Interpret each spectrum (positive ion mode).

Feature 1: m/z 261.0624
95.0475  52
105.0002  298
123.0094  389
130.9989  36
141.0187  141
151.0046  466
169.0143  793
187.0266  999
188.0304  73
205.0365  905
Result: Probably not a sample metabolite as such: calcium adduct ion, CaC9H17O6+. Confidence 0.76. Eluted at 213 s.

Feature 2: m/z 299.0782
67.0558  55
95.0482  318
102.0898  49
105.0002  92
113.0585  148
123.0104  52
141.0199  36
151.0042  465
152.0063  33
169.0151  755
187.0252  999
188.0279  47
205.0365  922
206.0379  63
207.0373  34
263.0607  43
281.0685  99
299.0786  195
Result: Probably not a sample metabolite as such: calcium adduct ion, CaC12H19O6+. Confidence 0.54. Eluted at 213 s.

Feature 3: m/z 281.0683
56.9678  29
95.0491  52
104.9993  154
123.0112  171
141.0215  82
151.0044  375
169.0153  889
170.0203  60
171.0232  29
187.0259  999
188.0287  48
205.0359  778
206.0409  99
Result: Probably not a sample metabolite as such: calcium adduct ion, CaC12H17O5+. Confidence 0.72. Eluted at 214 s.

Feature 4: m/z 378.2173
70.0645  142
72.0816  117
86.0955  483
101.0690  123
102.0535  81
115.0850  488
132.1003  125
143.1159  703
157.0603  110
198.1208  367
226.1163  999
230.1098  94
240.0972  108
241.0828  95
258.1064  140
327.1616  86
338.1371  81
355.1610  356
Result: By mass alone: 157.0603 C6H9N2O3+, 86.0955 C5H12N+, 72.0816 C4H10N+, 70.0645 C4H8N+. No formula scored well. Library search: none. Eluted at 240 s.

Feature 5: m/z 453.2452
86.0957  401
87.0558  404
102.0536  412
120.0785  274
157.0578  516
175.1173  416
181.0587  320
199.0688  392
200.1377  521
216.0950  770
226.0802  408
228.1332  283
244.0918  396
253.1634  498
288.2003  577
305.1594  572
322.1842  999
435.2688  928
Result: By mass alone: 87.0558 C3H7N2O+, 86.0957 C5H12N+. No formula scored well. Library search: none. Eluted at 241 s.

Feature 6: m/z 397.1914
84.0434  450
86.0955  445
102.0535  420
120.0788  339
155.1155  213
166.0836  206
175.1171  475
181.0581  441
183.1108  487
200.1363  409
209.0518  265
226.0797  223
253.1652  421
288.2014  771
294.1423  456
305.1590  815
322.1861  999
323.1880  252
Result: By mass alone: 86.0955 C5H12N+. No formula scored well. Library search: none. Eluted at 242 s.

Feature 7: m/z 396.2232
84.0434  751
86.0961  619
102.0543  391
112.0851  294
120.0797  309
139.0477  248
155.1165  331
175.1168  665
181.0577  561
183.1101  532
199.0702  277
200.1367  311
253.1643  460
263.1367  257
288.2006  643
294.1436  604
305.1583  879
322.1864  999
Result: Mass differences fit C3H9NO2 to 305.1583. By mass alone: 102.0543 C4H8NO2+, 86.0961 C5H12N+. No formula scored well. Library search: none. Eluted at 243 s.

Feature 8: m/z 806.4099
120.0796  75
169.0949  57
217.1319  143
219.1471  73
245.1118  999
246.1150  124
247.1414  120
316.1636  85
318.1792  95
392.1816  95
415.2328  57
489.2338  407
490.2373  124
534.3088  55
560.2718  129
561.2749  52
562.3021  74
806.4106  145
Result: Tentatively CC(NC(=O)C(NC(=O)C(N)Cc1ccccc1)C(C)C)C(=O)N1CCCC1C(=O)NC(Cc1ccccc1)C(=O)N1CCCC1C(=O)NC(CCC(=O)O)C(=O)O or a related isomer (C41H55N7O10, [M+H]+). Likely class: Carboxylic acids and derivatives. Confidence 0.60. Eluted at 251 s.
Possible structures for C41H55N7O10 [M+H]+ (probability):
  CC(NC(=O)C(NC(=O)C(N)Cc1ccccc1)C(C)C)C(=O)N1CCCC1C(=O)NC(Cc1ccccc1)C(=O)N1CCCC1C(=O)NC(CCC(=O)O)C(=O)O 60%
  other 40%
Annotated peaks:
  m/z 806.4106 precursor
  m/z 489.2338 C24H33N4O7+

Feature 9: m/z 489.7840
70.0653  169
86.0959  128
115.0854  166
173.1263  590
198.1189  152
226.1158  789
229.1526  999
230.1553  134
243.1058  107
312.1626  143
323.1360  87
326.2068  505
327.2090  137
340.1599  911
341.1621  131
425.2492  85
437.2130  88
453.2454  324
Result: By mass alone: 86.0959 C5H12N+, 70.0653 C4H8N+. No formula scored well. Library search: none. Eluted at 253 s.

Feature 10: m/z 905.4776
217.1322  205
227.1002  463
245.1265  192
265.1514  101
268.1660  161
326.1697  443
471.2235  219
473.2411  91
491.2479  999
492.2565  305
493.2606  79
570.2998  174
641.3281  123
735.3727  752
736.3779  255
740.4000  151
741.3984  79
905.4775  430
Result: [M+H]+ of C46H64N8O11; probably CC(NC(=O)C(N)C(C)C)C(=O)N1CCCC1C(=O)NC(Cc1ccccc1)C(=O)N1CCCC1C(=O)NC(CCC(=O)O)C(=O)NC(C(=O)NC(Cc1ccccc1)C(=O)O)C(C)C or a near isomer. Confidence 0.78. Eluted at 278 s.
Possible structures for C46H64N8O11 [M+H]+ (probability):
  CC(NC(=O)C(N)C(C)C)C(=O)N1CCCC1C(=O)NC(Cc1ccccc1)C(=O)N1CCCC1C(=O)NC(CCC(=O)O)C(=O)NC(C(=O)NC(Cc1ccccc1)C(=O)O)C(C)C 78%
  other 22%
Annotated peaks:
  m/z 905.4775 precursor
  m/z 268.1660 C13H22N3O3+
  m/z 245.1265 C10H13N8+

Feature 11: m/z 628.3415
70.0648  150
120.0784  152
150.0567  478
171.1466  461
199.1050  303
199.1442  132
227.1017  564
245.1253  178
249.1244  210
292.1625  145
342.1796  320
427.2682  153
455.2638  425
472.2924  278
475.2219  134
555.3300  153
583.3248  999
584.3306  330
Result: By mass alone: 70.0648 C4H8N+. No formula scored well. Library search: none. Eluted at 282 s.

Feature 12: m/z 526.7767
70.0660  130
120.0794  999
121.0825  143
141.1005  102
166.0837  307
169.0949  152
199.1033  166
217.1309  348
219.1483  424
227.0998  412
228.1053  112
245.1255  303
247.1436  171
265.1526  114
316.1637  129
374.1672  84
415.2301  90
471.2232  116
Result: By mass alone: 70.0660 C4H8N+. No formula scored well. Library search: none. Eluted at 296 s.

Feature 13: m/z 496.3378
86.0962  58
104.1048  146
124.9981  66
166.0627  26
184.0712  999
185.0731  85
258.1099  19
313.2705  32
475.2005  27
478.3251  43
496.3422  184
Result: Ion formula C24H51NO7P+; adduct and structure open. A better scan would help confirm this. Eluted at 421 s.

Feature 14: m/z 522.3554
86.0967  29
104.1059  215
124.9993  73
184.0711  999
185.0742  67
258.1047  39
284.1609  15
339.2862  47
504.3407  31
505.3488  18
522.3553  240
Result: Ion formula C26H53NO7P+; adduct and structure open. A better scan would help confirm this. Eluted at 430 s.

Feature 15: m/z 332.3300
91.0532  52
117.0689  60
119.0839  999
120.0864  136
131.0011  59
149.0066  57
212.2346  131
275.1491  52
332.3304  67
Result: Ion formula probably C23H42N+. A better scan would help confirm this. Much of the strong signal is not assigned to this ion. Eluted at 446 s.

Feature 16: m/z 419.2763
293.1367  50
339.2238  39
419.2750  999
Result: Likely formula C23H40O5 ([M+Na]+, ion C23H40NaO5+). This ion alone may not settle the call. Confidence 0.90. Eluted at 460 s.
Annotated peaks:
  m/z 419.2750 precursor
  m/z 293.1367 C14H22NaO5+ (C9H18 lost)

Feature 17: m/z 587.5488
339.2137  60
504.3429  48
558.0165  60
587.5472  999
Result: Ion formula C36H72N2NaO2+; adduct and structure open. This ion alone may not settle the call. Eluted at 511 s.

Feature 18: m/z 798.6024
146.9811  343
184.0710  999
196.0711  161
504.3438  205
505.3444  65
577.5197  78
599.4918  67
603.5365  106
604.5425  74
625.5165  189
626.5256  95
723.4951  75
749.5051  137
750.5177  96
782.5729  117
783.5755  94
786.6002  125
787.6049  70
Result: Ion formula probably C45H85NO8P+. Eluted at 524 s.

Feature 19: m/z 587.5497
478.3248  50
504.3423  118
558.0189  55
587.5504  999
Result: Ion formula C36H72N2NaO2+; adduct and structure open. This ion alone may not settle the call. Eluted at 545 s.

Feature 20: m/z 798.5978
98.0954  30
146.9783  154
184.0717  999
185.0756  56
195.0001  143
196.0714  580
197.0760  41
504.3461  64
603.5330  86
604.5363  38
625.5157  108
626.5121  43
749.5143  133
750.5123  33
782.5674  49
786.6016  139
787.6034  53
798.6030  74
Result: Ion formula probably C45H85NO8P+. Eluted at 568 s.

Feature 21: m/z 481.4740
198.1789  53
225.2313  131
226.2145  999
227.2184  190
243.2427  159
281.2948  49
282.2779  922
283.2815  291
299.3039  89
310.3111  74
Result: Likely formula C30H60N2O2 ([M+H]+, ion C30H61N2O2+). Eluted at 630 s.

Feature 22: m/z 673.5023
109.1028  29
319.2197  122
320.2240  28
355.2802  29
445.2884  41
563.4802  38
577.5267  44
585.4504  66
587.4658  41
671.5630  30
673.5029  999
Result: Ion formula probably C39H70NaO7+. A better scan would help confirm this. Eluted at 674 s.

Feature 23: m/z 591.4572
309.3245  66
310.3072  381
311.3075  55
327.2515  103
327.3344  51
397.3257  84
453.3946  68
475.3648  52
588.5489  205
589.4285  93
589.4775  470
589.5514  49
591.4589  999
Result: Ion formula probably C34H64NaO6+. A better scan would help confirm this. Eluted at 721 s.

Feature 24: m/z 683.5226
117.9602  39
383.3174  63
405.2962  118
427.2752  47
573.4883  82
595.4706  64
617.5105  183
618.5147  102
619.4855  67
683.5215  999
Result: Ion formula probably C41H72NaO6+. Eluted at 762 s.
Annotated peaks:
  m/z 683.5215 precursor
  m/z 405.2962 C23H42NaO4+
  m/z 383.3174 C23H43O4+

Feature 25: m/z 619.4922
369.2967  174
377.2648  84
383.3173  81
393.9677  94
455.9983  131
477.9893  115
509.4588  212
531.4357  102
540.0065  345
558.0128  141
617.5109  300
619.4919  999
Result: Ion formula C36H68NaO6+; adduct and structure open. Eluted at 770 s.

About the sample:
Source given for the study: food metagenome
Acquired on: maXis
This injection: method: C18 reverse phase UHPLC, ESI positive, Bruker maXis impact HD; extract: ethanol-water (19:1); setting: solid material, frozen; material: Cheese_cow_soft_not_bloomy
Study: GFOP - Food - Beverage - Data set 1
